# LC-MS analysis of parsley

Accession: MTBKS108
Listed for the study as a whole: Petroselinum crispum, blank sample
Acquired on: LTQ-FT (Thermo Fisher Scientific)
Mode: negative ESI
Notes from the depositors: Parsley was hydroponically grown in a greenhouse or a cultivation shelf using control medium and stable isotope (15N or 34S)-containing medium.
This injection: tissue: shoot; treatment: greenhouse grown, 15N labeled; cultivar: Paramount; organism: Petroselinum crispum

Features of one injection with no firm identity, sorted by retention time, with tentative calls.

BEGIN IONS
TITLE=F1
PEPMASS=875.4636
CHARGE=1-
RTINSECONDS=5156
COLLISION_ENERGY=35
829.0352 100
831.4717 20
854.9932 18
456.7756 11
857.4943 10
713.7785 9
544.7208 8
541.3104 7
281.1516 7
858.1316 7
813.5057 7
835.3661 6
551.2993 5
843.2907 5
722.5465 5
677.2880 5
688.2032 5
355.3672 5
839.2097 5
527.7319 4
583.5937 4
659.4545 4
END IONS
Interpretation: Ion formula probably C43H71O18-. A better scan would help confirm this. Some main peaks are unassigned, so the spectrum may be mixed.

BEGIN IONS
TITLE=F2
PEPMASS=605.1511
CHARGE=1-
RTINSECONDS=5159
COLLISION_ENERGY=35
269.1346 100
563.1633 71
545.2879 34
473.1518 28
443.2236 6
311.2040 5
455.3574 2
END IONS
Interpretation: Ion formula probably C28H29O15-. Some main peaks are unassigned, so the spectrum may be mixed.

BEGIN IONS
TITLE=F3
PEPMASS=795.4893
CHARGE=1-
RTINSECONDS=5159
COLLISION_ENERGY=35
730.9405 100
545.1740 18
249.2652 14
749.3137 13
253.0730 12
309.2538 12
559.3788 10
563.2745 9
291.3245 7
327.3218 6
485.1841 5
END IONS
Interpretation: Ion formula probably C43H71O13-. A better scan would help confirm this. Some main peaks are unassigned, so the spectrum may be mixed.

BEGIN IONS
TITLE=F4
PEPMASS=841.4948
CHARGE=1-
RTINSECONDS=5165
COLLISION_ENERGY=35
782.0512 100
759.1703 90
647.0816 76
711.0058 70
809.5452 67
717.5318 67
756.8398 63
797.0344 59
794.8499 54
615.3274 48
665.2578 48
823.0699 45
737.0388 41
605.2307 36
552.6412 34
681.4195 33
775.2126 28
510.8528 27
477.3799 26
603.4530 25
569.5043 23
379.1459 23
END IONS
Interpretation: Ion formula probably C44H73O15-. Some main peaks are unassigned, so the spectrum may be mixed.

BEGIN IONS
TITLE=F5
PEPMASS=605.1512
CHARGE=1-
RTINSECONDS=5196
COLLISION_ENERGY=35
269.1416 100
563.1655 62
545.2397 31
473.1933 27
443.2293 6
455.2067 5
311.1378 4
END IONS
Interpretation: Ion formula probably C28H29O15-. A better scan would help confirm this. Some main peaks are unassigned, so the spectrum may be mixed.

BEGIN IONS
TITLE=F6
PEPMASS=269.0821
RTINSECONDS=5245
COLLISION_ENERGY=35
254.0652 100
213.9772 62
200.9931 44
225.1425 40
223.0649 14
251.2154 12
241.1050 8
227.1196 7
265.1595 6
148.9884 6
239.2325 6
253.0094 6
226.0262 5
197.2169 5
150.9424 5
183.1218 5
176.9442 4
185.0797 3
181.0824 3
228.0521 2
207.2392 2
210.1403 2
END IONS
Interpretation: Ion formula probably C16H13O4-. A better scan would help confirm this. Some main peaks are unassigned, so the spectrum may be mixed.

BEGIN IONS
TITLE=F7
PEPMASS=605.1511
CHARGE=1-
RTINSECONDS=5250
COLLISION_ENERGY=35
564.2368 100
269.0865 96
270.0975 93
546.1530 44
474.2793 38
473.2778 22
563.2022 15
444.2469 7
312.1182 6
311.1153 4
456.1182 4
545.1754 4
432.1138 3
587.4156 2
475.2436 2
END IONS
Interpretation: Ion formula probably C28H29O15-. Some main peaks are unassigned, so the spectrum may be mixed.

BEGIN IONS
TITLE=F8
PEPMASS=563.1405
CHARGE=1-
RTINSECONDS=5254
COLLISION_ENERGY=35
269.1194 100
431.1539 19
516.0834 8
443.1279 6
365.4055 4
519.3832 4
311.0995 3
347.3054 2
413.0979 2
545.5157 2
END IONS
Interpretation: Ion formula probably C26H27O14-. A better scan would help confirm this.
Fragment ions: 269.1194 C17H17O3-
Chance of each structure for C25H26O12 [M+HCOO]-: 6'-Malonyl-3-Glu Medicarpin (NMR), COc1ccc2c(c1)OC1c3ccc(OC4OC(COC(=O)CC(=O)O)C(O)C(O)C4O)cc3OCC21, p=27%; not listed, p=73%

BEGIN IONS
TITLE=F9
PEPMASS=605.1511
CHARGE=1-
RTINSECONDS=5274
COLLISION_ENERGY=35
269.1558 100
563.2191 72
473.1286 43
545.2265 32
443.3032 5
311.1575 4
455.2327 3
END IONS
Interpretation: Ion formula probably C28H29O15-. A better scan would help confirm this.
Fragment ions: 269.1558 C18H21O2-; 473.1286 C20H25O13- (C8H4O2 lost)

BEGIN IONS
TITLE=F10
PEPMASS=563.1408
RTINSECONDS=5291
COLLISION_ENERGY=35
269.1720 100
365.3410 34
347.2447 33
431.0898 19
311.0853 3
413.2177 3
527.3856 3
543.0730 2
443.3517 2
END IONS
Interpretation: Ion formula probably C26H27O14-. A better scan would help confirm this. Some main peaks are unassigned, so the spectrum may be mixed.

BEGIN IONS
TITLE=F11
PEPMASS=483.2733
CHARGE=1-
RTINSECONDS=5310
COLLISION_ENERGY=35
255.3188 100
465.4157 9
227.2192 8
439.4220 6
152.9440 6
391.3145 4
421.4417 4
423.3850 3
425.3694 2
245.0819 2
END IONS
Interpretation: Ion formula probably C22H44O9P-. A better scan would help confirm this. Some main peaks are unassigned, so the spectrum may be mixed.

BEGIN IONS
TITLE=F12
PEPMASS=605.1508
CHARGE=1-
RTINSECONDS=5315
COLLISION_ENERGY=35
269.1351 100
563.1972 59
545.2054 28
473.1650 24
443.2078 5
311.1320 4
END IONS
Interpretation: The ion is C28H29O15-. A better scan would help confirm this. Some main peaks are unassigned, so the spectrum may be mixed.

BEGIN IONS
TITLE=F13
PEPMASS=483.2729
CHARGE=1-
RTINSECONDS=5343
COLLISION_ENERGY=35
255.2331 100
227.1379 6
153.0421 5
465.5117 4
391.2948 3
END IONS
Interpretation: No confident match or formula.

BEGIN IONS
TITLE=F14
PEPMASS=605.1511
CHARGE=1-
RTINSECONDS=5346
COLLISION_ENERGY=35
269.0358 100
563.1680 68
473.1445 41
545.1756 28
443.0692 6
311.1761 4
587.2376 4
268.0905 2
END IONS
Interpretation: Ion formula probably C28H29O15-. A better scan would help confirm this. Some main peaks are unassigned, so the spectrum may be mixed.

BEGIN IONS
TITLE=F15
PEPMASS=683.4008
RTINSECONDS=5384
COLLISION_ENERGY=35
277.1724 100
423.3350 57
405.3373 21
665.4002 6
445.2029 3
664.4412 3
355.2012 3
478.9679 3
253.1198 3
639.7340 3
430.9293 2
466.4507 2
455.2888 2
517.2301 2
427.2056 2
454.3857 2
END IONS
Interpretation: Ion formula probably C36H59O12-. A better scan would help confirm this. Some main peaks are unassigned, so the spectrum may be mixed. The spectrum may be mixed.

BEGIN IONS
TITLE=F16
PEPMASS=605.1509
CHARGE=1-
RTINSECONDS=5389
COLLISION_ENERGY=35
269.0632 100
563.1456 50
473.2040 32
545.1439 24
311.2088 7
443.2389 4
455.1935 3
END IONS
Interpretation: Ion formula probably C28H29O15-. A better scan would help confirm this.

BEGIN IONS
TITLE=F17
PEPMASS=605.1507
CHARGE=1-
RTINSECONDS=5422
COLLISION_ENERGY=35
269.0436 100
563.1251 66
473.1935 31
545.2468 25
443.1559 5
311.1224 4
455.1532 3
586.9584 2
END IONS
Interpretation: Ion formula probably C28H29O15-. A better scan would help confirm this. Some main peaks are unassigned, so the spectrum may be mixed.

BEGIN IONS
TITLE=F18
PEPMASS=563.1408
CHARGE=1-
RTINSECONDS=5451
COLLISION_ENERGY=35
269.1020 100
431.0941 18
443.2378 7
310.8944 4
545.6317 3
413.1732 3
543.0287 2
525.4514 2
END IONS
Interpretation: C26H27O14-; most likely C26H28O14 as [M-H]-. No structure assigned. A better scan would help confirm this.
Fragment ions: 269.1020 C13H17O6-
Chance of each structure for C26H28O14 [M-H]-: Apiin, O=c1cc(-c2ccc(O)cc2)oc2cc(OC3OC(CO)C(O)C(O)C3OC3OCC(O)(CO)C3O)cc(O)c12, p=26%; O=c1cc(-c2ccc(O)cc2)oc2cc(OC3OC(CO)C(OC4OCC(O)(CO)C4O)C(O)C3O)cc(O)c12, p=5%; O=c1cc(-c2ccc(OC3OC(CO)C(OC4OC(CO)C(O)C4O)C(O)C3O)cc2)oc2cc(O)cc(O)c12, p=4%; lucidin 3-O-beta-primveroside, O=C1c2ccccc2C(=O)c2c1cc(OC1OC(COC3OCC(O)C(O)C3O)C(O)C(O)C1O)c(CO)c2O, p=4%; O=c1cc(OC2OC(CO)C(O)C(O)C2OC2OCC(O)(CO)C2O)cc2oc(-c3ccc(O)cc3)cc(O)c1-2, p=4%; not listed, p=57%

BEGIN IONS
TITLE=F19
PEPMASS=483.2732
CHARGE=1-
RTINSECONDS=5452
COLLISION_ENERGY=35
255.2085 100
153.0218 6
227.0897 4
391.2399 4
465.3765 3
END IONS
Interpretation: Ion formula probably C22H44O9P-. A better scan would help confirm this. Some main peaks are unassigned, so the spectrum may be mixed.

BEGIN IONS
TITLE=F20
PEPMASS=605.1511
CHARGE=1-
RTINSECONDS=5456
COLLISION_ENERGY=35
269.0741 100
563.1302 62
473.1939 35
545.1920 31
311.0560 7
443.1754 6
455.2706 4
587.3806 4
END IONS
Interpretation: Ion formula probably C28H29O15-. A better scan would help confirm this. Some main peaks are unassigned, so the spectrum may be mixed.

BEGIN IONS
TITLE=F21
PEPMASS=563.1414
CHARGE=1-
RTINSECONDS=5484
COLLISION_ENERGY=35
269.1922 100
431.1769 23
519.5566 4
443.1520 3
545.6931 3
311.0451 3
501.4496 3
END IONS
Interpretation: Ion formula probably C26H27O14-. A better scan would help confirm this.

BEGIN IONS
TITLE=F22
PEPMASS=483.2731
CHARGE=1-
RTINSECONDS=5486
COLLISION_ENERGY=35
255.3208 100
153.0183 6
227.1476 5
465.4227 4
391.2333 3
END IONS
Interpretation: Ion formula probably C22H44O9P-. A better scan would help confirm this. Some main peaks are unassigned, so the spectrum may be mixed.
